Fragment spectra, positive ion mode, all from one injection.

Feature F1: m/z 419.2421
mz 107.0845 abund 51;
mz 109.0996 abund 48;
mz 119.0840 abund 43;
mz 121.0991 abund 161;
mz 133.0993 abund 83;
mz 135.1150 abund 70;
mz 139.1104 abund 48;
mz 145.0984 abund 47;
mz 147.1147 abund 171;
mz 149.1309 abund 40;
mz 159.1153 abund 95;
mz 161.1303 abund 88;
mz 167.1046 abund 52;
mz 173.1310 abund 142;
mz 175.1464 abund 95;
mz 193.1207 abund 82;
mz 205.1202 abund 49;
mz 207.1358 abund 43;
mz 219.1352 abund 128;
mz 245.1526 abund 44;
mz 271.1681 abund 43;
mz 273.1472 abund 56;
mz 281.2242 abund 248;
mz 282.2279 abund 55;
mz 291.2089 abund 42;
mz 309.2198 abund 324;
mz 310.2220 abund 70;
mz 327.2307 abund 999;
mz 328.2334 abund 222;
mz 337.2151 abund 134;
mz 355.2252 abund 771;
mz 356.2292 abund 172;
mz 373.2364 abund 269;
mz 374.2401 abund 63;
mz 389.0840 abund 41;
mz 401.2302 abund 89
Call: [M+H]+ of C24H34O6; best candidate, uncertain: CC(C)C1=CC23CCC4C(C)(C(=O)O)CCCC4(C)C2CC1C(C(=O)O)C3C(=O)O. (p = 0.56). tR 365 s.
Structure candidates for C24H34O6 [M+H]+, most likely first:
  CC(C)C1=CC23CCC4C(C)(C(=O)O)CCCC4(C)C2CC1C(C(=O)O)C3C(=O)O: 0.56
  CC(C)C12C=C3C(CC4C(C)(C(=O)O)CCCC4(C)C3CC1)C(C(=O)O)C2C(=O)O: 0.07
  CC(C)C1=CC23CCC4C(C)(C(=O)O)CCCC4(C)C2CC1C(OC=O)C3OC=O: 0.05
  CC(C)C1=CC23CCC4C(C)(C(=O)O)CCCC4(C)C2CC1C(OC=O)C3C(=O)O: 0.05
  none of these: 0.27
Peak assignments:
  107.0845 = C8H11+
  109.0996 = C8H13+
  119.0840 = C9H11+
  121.0991 = C9H13+
  133.0993 = C10H13+
  135.1150 = C10H15+
  139.1104 = C9H15O+
  145.0984 = C11H13+
  147.1147 = C11H15+
  149.1309 = C11H17+
  159.1153 = C12H15+
  161.1303 = C12H17+
  167.1046 = C10H15O2+
  173.1310 = C13H17+
  175.1464 = C13H19+
  193.1207 = C12H17O2+
  205.1202 = C13H17O2+
  207.1358 = C13H19O2+
  219.1352 = C14H19O2+
  245.1526 = C16H21O2+
  271.1681 = C18H23O2+
  273.1472 = C17H21O3+
  281.2242 = C21H29+
  291.2089 = C22H27+
  309.2198 = C22H29O+
  327.2307 = C22H31O2+
  337.2151 = C23H29O2+
  355.2252 = C23H31O3+
  373.2364 = C23H33O4+
  401.2302 = C24H33O5+

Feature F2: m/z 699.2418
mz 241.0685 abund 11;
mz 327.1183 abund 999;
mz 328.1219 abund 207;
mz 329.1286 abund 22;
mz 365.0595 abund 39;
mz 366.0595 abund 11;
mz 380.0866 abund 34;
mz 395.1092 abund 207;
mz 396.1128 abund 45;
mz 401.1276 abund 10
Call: Ranked ion formulas (unconfirmed): C32H43O17+ (score 0.23, explains 100%); C39H39O12+ (score 0.19, explains 97%). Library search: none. tR 364 s.

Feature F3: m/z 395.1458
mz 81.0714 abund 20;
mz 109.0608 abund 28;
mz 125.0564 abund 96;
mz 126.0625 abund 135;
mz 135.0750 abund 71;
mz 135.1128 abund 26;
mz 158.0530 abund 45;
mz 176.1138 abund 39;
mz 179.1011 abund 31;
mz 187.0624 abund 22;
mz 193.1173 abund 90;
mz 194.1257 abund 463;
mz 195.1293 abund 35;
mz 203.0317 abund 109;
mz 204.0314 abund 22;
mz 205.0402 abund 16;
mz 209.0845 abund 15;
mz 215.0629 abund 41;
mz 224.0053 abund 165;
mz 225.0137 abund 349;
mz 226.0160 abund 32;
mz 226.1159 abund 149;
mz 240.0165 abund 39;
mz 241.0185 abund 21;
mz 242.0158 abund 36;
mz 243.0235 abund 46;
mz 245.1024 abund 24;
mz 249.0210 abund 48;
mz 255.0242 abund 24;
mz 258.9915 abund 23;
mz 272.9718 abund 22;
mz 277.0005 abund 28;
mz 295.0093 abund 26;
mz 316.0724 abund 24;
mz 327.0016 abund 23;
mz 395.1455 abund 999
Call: Composition C21H24NaO6+; not identified further. Class: Coumarins and derivatives. (p = 1.00). tR 334 s.
Peak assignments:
  109.0608 = C5H10NaO+
  135.0750 = C7H12NaO+
  179.1011 = C9H16NaO2+
  193.1173 = C10H18NaO2+
  203.0317 = C11H7O4+
  215.0629 = C11H12NaO3+
  395.1455 = C21H24NaO6+ precursor

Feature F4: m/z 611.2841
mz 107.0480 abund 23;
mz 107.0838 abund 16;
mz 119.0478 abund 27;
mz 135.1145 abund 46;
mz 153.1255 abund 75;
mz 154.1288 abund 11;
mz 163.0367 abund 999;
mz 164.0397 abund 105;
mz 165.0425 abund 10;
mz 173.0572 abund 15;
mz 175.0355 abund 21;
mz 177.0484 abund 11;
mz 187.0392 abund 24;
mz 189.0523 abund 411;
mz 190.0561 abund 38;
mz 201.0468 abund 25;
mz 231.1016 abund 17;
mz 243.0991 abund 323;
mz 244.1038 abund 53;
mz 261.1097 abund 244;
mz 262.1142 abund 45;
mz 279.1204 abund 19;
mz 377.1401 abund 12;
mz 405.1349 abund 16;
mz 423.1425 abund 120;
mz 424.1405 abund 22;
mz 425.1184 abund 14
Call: C34H43O10+; most likely C34H42O10 as [M+H]+. No structure assigned. (p = 0.72). tR 346 s.
Peak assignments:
  135.1145 = C10H15+
  153.1255 = C10H17O+
  163.0367 = C9H7O3+
  189.0523 = C11H9O3+
  243.0991 = C15H15O3+
  261.1097 = C15H17O4+
  423.1425 = C24H23O7+

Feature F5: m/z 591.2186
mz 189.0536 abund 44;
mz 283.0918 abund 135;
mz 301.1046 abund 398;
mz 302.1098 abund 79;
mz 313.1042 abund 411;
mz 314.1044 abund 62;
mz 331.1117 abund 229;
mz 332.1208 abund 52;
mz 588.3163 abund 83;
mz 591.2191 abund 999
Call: C31H36NaO10+; most likely C31H36O10 as [M+Na]+. No structure assigned. (p = 0.86). tR 388 s.
Peak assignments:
  189.0536 = C11H9O3+
  591.2191 = C31H36NaO10+ precursor

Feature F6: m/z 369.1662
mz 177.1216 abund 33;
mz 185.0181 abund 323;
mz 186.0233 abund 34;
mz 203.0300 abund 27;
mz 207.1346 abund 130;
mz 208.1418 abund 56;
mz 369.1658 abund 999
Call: [M+Na]+ of C20H26O5; best candidate, uncertain: COC(C)(C)C(O)CCC(C)=CCOc1ccc2ccc(=O)oc2c1. (p = 0.55). tR 356 s.
Structure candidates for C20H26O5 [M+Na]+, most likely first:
  COC(C)(C)C(O)CCC(C)=CCOc1ccc2ccc(=O)oc2c1: 0.55
  none of these: 0.45
Peak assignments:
  177.1216 = C10H18NaO+
  185.0181 = C9H6NaO3+
  369.1658 = C20H26NaO5+ precursor

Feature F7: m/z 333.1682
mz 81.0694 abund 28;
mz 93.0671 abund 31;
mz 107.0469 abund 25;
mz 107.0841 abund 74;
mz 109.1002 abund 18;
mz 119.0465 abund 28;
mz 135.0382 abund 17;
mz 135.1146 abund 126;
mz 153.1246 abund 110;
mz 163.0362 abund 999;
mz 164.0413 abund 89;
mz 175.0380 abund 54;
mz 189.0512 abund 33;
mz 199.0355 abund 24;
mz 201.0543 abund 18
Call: [M+H]+ of C19H24O5; best candidate, uncertain: Marmin, CC(=CCOc1ccc2ccc(=O)oc2c1)CCC(O)C(C)(C)O. (p = 0.62). tR 313 s.
Structure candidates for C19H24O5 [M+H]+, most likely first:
  Marmin, CC(=CCOc1ccc2ccc(=O)oc2c1)CCC(O)C(C)(C)O: 0.62
  none of these: 0.38
Peak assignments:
  107.0841 = C8H11+
  135.1146 = C10H15+
  153.1246 = C10H17O+
  163.0362 = C9H7O3+
  175.0380 = C10H7O3+

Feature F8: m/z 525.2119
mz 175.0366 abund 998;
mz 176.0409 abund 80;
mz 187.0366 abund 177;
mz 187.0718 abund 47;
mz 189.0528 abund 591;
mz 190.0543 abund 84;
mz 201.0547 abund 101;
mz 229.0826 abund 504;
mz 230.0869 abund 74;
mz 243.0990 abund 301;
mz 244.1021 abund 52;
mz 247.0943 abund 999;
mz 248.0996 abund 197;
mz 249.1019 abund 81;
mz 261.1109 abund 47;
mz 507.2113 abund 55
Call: C29H33O9+; most likely C29H32O9 as [M+H]+. No structure assigned. Class: Coumarins and derivatives. (p = 0.89). tR 328 s.
Structure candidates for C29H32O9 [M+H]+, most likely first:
  COc1ccc2ccc(=O)oc2c1CC(OC(Cc1c(O)ccc2ccc(=O)oc12)C(C)(C)O)C(C)(C)O (in silico): 0.16
  none of these: 0.84
Peak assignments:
  175.0366 = C10H7O3+
  187.0366 = C11H7O3+
  187.0718 = C12H11O2+
  189.0528 = C11H9O3+
  201.0547 = C12H9O3+
  229.0826 = C14H13O3+
  243.0990 = C15H15O3+
  247.0943 = C14H15O4+
  261.1109 = C15H17O4+

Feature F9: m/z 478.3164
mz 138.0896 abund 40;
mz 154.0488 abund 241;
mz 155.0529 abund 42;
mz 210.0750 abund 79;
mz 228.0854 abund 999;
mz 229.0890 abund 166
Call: Ranked ion formulas (unconfirmed): C24H48NO6S+ (score 0.39, explains 100%). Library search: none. tR 347 s.

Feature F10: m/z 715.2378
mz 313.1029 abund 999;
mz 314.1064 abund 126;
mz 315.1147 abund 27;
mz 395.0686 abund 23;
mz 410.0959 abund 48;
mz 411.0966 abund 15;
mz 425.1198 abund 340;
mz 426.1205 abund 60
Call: Ranked ion formulas (unconfirmed): C27H43N2O20+ (score 0.12, explains 100%). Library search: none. tR 344 s.

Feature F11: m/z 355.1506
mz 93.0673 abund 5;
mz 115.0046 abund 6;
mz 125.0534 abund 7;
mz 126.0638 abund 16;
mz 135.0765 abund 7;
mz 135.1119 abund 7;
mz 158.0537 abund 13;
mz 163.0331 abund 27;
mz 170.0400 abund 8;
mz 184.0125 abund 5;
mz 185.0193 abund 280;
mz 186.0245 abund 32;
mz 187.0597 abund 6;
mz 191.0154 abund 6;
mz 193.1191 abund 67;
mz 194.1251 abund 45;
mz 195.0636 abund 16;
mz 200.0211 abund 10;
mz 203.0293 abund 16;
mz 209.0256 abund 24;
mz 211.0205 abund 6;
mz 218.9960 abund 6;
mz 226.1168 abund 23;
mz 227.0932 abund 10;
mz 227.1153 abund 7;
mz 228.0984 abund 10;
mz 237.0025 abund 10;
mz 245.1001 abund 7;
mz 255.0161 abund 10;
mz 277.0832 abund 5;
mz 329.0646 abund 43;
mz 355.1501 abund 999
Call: [M+Na]+ of C19H24O5; best candidate, uncertain: Marmin, CC(=CCOc1ccc2ccc(=O)oc2c1)CCC(O)C(C)(C)O. (p = 0.67). tR 311 s.
Structure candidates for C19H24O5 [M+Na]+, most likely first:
  Marmin, CC(=CCOc1ccc2ccc(=O)oc2c1)CCC(O)C(C)(C)O: 0.67
  none of these: 0.33
Peak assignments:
  163.0331 = C7H8NaO3+
  195.0636 = C10H11O4+
  355.1501 = C19H24NaO5+ precursor

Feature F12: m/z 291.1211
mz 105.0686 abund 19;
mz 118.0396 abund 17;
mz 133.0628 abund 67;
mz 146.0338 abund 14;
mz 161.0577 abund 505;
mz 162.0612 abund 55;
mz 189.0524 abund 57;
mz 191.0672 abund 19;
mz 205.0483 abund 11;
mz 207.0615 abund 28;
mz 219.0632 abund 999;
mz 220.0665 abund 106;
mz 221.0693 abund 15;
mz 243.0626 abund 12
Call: C16H19O5+; most likely C16H18O5 as [M+H]+. No structure assigned. Class: Coumarins and derivatives. (p = 0.84). tR 337 s.
Structure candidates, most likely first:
  Isosibiricin, COc1cc(OC)c2ccc(=O)oc2c1CC(=O)C(C)C as [M+H]+: 0.12
  Sibiricin, COc1cc(OC)c2ccc(=O)oc2c1CC1OC1(C)C as [M+H]+: 0.04
  Isomexoticin, COc1cc(OC)c2ccc(=O)oc2c1CC(O)C(C)(C)O as [M+H-H2O]+: 0.03
  none of these: 0.81
Peak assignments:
  133.0628 = C9H9O+
  161.0577 = C10H9O2+
  189.0524 = C11H9O3+
  219.0632 = C12H11O4+

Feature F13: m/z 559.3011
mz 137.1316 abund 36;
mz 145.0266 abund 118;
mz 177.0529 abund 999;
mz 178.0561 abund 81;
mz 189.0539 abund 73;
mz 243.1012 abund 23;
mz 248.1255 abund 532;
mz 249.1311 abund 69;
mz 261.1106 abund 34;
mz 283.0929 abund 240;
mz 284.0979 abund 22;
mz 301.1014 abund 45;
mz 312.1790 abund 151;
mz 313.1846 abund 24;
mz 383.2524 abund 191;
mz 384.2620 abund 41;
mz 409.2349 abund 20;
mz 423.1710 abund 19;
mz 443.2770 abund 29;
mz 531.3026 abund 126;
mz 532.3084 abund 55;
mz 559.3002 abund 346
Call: Best ion formula, uncertain: C30H48NaO6S+. This ion alone may not settle the call. (p = 0.67). tR 360 s.
Peak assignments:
  177.0529 = C10H9O3+
  531.3026 = C29H48NaO5S+
  559.3002 = C30H48NaO6S+ precursor

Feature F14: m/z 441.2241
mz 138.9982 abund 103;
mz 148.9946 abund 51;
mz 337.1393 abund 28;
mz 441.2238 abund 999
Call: Best ion formula, uncertain: C24H34NaO6+. (p = 0.54). tR 367 s.
Peak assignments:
  138.9982 = C4H4NaO4+
  441.2238 = C24H34NaO6+ precursor

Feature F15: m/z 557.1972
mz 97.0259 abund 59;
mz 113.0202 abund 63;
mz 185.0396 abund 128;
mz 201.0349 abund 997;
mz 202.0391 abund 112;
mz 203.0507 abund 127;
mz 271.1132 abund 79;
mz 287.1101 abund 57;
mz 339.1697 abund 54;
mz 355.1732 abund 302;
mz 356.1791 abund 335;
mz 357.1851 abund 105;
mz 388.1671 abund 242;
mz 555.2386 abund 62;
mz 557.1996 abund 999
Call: Best ion formula, uncertain: C27H34NaO11+. (p = 0.62). tR 304 s.
Structure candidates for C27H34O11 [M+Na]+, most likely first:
  CC(=CCOc1c2ccoc2cc2oc(=O)ccc12)CCC(OC1OC(CO)C(O)C(O)C1O)C(C)(C)O: 0.11
  none of these: 0.89
Peak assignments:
  185.0396 = C6H10NaO5+
  355.1732 = C18H27O7+

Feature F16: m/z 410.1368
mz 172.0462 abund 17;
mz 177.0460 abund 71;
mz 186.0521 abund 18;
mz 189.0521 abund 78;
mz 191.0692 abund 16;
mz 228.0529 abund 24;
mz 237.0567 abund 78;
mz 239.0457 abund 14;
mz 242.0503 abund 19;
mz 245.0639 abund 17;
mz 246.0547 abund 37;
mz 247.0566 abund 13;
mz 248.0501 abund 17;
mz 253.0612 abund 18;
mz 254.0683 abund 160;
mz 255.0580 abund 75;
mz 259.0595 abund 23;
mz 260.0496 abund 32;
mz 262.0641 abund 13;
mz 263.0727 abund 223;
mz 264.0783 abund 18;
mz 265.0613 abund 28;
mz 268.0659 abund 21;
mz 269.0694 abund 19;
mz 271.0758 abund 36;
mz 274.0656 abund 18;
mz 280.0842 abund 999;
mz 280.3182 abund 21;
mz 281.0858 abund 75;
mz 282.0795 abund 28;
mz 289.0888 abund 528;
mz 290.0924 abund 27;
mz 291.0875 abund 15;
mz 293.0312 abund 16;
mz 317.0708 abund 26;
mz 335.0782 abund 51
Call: Ranked ion formulas (unconfirmed): C18H24N3O6S+ (score 0.17, explains 100%). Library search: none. tR 322 s.

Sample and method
Source given for the study: food metagenome
Acquired on: maXis
Study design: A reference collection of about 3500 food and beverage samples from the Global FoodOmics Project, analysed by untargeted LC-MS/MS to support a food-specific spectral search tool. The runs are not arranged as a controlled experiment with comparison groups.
Extract: ethanol
Method: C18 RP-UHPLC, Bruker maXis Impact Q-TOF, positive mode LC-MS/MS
Material: food and beverage
Study: Global Foodomics dataset 3500
